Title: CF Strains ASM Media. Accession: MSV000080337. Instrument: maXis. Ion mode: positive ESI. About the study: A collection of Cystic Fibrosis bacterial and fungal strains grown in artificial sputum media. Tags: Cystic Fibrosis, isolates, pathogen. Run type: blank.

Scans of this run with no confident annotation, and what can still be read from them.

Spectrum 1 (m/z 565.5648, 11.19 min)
167.0695 0.188
264.2641 0.200
281.2873 0.129
282.2781 1.000 C18H36NO+
282.3154 0.137 C19H40N+
299.3067 0.110 C18H39N2O+
309.3260 0.149 C20H41N2+
310.3105 0.471 C20H40NO+
311.3159 0.171
327.3460 0.207
Interpretation: [M+H]+ of C36H72N2O2; a weak lead is N-[2-(hexadecanoylamino)ethyl]octadecanamide, CCCCCCCCCCCCCCCCCC(=O)NCCNC(=O)CCCCCCCCCCCCCCC or something close to it. A better scan would help confirm this. (p = 0.60).
Possible structures for C36H72N2O2 [M+H]+ (probability): N-[2-(hexadecanoylamino)ethyl]octadecanamide, CCCCCCCCCCCCCCCCCC(=O)NCCNC(=O)CCCCCCCCCCCCCCC, p=60% | not listed, p=40%

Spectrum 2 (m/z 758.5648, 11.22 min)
125.0010 0.148 C2H6O4P+
184.0719 1.000
184.1039 0.189
185.0753 0.254
258.9214 0.121
314.8638 0.114
340.9007 0.135
441.2362 0.119
643.5436 0.116 C38H76O5P+
756.4791 0.116
Interpretation: C42H81NO8P+; most likely C42H80NO8P as [M+H]+. No structure assigned. Likely class: Glycerophospholipids. (p = 0.74)

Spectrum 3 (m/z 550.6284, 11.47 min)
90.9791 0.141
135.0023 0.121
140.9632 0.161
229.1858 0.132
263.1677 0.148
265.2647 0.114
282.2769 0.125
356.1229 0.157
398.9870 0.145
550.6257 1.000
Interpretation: Ion formula probably C38H80N+. Much of the strong signal is not assigned to this ion.

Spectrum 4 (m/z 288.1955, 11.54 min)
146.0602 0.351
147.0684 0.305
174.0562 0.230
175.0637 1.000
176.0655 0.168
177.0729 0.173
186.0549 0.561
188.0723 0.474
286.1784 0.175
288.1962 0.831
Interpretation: The ion is C18H26NO2+.

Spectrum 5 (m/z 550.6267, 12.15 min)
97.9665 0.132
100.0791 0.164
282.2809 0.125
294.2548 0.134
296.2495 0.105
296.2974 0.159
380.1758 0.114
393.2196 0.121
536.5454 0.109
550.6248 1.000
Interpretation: Ion formula probably C38H80N+. A better scan would help confirm this. Much of the strong signal is not assigned to this ion.

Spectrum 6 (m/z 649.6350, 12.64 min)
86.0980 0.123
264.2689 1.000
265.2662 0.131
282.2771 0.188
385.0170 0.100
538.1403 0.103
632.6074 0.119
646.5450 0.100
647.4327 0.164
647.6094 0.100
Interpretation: Tentatively the lipid Cer 42:2;O2 (C42H81NO3, [M+H]+). What was isolated is the M+1 isotope of that ion. (p = 0.54)

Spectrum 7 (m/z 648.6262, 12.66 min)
87.0448 0.082 C4H7O2+
252.2685 0.149 C17H34N+
253.2866 0.082
264.2683 1.000 C18H34N+
265.2707 0.193
282.2746 0.253
283.2783 0.102
613.6109 0.086
623.4253 0.092
646.5482 0.085
Interpretation: C42H82NO3+; most likely C42H81NO3 as [M+H]+. No structure assigned. Likely class: Sphingolipids. (p = 0.85)

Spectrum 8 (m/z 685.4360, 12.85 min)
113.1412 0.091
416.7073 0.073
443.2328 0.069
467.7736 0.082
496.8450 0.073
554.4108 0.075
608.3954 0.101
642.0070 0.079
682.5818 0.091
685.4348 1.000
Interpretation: The ion is C42H63NaO4P+. This ion alone may not settle the call.

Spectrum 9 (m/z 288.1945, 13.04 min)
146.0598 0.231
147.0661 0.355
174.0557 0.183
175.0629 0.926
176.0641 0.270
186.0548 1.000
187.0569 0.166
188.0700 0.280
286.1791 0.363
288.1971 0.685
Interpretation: The ion is C18H26NO2+. A better scan would help confirm this.

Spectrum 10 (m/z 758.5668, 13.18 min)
97.0849 0.054
125.0007 0.055 C2H6O4P+
164.0073 0.077
184.0744 1.000
185.0775 0.131
216.9228 0.060
226.9472 0.093
373.8604 0.058
573.4716 0.058
758.5716 0.101 precursor
Interpretation: Probably PC 34:2, C42H80NO8P, as [M+H]+. (p = 0.74)

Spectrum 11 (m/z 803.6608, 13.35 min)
106.9543 0.114
184.0735 1.000
185.0777 0.188
266.9898 0.095
502.9138 0.105
599.2294 0.097
661.6088 0.135
662.6180 0.136 C39H85NO4P+
698.6876 0.098
747.1409 0.104
Interpretation: Tentatively the lipid SM 40:1;O3 (C45H91N2O7P, [M+H]+). A better scan would help confirm this. (p = 0.65)

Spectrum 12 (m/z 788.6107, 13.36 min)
109.1030 0.102
121.0993 0.088
155.0088 0.136
184.0734 1.000
185.0802 0.195 C9H13O4+
424.8239 0.089
604.5353 0.115
605.5479 0.288 C39H73O4+
607.5645 0.119 C39H75O4+
645.5702 0.108
Interpretation: The ion is C44H87NO8P+. Likely class: Glycerophospholipids. A better scan would help confirm this. (p = 0.95)

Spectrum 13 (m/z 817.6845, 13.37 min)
171.9508 0.150
184.0742 1.000
185.0753 0.126
260.1678 0.118
481.6746 0.098
569.2935 0.108
678.6211 0.100 C39H85NO5P+
815.6672 0.108
815.7070 0.128
817.6839 0.140 precursor
Interpretation: Tentatively the lipid PC O-38:2 (C46H90NO7P, [M+NH4]+). A better scan would help confirm this. (p = 0.69)
